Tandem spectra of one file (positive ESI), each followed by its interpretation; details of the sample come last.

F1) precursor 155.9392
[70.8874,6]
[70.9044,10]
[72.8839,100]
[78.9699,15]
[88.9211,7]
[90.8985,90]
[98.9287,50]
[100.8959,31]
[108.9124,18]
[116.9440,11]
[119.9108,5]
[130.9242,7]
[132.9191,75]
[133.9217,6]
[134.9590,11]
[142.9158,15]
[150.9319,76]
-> Likely inorganic or metal-containing ion. Estimated probability 0.80. Eluted at 0.0 min.

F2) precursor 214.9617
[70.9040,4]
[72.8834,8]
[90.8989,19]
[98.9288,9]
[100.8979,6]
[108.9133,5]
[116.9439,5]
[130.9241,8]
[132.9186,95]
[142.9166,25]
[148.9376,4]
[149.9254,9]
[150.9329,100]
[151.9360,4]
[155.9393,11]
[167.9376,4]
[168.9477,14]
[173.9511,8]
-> Likely inorganic or metal-containing ion. Estimated probability 0.80. Eluted at 0.2 min.

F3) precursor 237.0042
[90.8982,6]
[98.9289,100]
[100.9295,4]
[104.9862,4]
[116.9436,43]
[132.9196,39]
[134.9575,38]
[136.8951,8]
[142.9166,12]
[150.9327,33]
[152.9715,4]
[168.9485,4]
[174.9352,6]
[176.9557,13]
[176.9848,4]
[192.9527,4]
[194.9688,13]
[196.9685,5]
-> Likely inorganic or metal-containing ion. Estimated probability 0.80. Eluted at 0.2 min.

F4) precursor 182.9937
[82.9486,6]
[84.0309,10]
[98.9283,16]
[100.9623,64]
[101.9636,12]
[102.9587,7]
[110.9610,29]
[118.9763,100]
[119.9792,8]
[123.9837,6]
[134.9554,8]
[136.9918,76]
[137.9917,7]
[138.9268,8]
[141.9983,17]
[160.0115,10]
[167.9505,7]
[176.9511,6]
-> Likely inorganic or metal-containing ion. Estimated probability 0.80. Eluted at 0.2 min.

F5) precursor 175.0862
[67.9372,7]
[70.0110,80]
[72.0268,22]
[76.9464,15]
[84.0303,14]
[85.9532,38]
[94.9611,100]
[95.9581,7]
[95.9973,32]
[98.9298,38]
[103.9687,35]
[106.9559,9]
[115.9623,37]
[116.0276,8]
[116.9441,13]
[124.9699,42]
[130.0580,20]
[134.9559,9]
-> Likely inorganic or metal-containing ion. Estimated probability 0.80. Eluted at 0.3 min.

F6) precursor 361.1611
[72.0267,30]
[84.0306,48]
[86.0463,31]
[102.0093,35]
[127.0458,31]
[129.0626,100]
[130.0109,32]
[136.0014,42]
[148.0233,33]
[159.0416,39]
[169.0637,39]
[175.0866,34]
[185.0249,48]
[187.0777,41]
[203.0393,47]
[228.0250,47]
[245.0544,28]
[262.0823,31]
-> No formula scored well. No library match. Eluted at 0.3 min.

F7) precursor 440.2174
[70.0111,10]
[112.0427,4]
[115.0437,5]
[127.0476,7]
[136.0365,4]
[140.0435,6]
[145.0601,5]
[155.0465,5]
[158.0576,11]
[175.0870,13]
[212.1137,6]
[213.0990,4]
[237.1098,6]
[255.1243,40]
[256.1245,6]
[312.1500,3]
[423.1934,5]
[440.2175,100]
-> Fragments with one fitting formula: 145.0601 C5H9N2O3+. No formula scored well. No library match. Eluted at 0.4 min.

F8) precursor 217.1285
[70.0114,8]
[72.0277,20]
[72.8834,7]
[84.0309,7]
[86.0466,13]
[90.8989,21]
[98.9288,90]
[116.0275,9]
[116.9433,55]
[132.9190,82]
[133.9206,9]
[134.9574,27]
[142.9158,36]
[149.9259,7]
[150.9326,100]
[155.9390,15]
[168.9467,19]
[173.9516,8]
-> Likely inorganic or metal-containing ion. Estimated probability 0.80. Eluted at 0.4 min.

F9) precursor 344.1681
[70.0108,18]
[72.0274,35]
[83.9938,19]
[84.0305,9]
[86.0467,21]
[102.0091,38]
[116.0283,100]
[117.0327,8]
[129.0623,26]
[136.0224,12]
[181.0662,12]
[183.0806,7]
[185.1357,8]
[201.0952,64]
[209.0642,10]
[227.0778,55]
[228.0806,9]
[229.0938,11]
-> Tentative formulas, best first: C20H26NO2S+, score 0.22. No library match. Eluted at 0.6 min.

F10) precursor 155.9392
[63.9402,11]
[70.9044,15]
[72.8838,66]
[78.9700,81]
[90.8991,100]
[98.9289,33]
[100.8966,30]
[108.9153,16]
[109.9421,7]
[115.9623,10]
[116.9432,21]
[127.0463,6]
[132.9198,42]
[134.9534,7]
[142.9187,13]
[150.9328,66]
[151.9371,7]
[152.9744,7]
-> Likely inorganic or metal-containing ion. Estimated probability 0.80. Eluted at 0.7 min.

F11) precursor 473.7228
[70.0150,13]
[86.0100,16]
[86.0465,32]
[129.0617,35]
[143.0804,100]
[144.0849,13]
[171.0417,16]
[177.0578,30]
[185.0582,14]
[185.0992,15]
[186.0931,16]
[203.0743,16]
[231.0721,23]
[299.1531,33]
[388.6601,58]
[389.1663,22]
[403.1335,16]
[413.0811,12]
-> No formula scored well. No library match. Eluted at 0.8 min.

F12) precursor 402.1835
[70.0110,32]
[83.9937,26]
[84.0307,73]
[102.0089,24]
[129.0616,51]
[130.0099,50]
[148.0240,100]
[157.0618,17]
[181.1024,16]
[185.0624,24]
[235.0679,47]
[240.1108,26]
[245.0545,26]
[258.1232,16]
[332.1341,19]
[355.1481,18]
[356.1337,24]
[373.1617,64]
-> No formula scored well. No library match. Eluted at 0.8 min.

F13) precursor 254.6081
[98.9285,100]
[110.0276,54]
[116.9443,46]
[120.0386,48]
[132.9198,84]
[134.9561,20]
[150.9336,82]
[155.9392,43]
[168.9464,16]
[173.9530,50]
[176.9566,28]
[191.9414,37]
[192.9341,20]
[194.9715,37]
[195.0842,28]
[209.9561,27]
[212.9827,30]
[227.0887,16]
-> Likely inorganic or metal-containing ion. Estimated probability 0.80. Eluted at 0.8 min.

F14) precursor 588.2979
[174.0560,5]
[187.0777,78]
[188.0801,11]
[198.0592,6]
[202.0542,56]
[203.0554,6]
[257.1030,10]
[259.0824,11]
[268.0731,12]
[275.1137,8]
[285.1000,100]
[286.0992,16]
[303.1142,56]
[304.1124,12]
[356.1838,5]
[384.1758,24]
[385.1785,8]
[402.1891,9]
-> Tentative formulas, best first: C30H47NNaO7S+, score 0.10. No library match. Eluted at 1.0 min.

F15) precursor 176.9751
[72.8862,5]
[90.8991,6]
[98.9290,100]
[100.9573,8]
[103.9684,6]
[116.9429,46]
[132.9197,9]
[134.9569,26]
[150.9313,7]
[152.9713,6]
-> Likely inorganic or metal-containing ion. Estimated probability 0.80. Eluted at 1.0 min.

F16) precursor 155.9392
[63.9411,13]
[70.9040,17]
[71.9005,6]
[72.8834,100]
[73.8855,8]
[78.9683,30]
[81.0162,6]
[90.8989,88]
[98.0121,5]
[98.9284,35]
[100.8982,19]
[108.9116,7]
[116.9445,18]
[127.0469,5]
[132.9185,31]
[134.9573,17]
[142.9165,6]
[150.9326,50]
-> Likely inorganic or metal-containing ion. Estimated probability 0.80. Eluted at 1.3 min.

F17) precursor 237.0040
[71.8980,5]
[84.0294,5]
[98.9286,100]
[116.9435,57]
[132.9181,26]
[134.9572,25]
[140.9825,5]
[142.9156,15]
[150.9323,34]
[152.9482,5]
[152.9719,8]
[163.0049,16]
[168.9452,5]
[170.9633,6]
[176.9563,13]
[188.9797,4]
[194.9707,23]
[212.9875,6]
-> Likely inorganic or metal-containing ion. Estimated probability 0.80. Eluted at 1.3 min.

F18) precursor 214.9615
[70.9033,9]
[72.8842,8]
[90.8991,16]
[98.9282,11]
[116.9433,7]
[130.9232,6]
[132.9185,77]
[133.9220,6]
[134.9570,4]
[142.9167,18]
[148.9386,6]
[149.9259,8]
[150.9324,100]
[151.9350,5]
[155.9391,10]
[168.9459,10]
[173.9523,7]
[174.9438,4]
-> Likely inorganic or metal-containing ion. Estimated probability 0.80. Eluted at 1.5 min.

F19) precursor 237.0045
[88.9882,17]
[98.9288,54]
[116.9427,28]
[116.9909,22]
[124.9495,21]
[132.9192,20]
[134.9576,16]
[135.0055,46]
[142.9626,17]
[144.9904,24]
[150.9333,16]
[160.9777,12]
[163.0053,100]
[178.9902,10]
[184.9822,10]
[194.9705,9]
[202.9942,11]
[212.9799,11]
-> Likely inorganic or metal-containing ion. Estimated probability 0.80. Eluted at 1.9 min.

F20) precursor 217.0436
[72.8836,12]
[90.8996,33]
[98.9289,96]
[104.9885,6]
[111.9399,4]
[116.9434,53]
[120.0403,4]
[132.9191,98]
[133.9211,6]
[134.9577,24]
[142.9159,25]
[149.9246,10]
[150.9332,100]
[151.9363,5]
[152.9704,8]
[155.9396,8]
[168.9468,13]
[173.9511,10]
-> Likely inorganic or metal-containing ion. Estimated probability 0.80. Eluted at 2.2 min.

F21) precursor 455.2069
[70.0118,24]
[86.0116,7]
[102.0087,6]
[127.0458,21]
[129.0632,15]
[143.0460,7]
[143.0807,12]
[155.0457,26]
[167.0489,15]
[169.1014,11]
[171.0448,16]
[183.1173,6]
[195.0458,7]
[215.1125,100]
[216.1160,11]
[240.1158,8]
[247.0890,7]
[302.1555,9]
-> Fragments with one fitting formula: 169.1014 C13H13+, 143.0807 C6H11N2O2+. No formula scored well. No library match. Eluted at 2.3 min.

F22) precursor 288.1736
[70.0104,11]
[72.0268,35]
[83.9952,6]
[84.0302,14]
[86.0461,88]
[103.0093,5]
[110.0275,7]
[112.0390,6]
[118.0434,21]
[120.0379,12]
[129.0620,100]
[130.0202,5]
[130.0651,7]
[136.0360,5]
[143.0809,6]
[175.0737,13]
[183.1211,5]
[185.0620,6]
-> Fragments with one fitting formula: 143.0809 C6H11N2O2+, 112.0390 C5H6NO2+. No formula scored well. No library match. Eluted at 2.3 min.

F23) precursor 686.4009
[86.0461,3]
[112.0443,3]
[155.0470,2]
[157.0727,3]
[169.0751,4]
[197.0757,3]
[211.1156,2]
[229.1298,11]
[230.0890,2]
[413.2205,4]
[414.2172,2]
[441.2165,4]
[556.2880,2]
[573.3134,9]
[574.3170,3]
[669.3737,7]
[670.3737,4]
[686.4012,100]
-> Precursor loses NH3 to 669.3737. No formula scored well. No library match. Eluted at 3.1 min.

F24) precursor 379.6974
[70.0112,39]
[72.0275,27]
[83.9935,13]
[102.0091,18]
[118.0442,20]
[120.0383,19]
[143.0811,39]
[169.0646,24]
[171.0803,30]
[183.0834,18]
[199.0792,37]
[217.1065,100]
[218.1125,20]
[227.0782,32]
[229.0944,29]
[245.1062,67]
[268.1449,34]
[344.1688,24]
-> Fragments with one fitting formula: 143.0811 C6H11N2O2+. No formula scored well. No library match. Eluted at 3.2 min.

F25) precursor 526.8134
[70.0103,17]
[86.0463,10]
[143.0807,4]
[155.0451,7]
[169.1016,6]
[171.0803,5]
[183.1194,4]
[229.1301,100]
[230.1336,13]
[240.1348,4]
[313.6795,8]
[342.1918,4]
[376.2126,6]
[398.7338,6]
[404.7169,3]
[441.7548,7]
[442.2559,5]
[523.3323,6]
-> Fragments with one fitting formula: 169.1016 C13H13+, 155.0451 C6H7N2O3+. No formula scored well. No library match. Eluted at 3.4 min.

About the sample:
Instrument: impact HD
Study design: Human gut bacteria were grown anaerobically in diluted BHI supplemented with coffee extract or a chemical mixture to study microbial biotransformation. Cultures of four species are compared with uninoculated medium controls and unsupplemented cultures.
Extract: 50% methanol-water
Medium: diluted BHI
Setting: anaerobic
Time: 48 h
Treatment: coffee extract
Run type: medium control
Project: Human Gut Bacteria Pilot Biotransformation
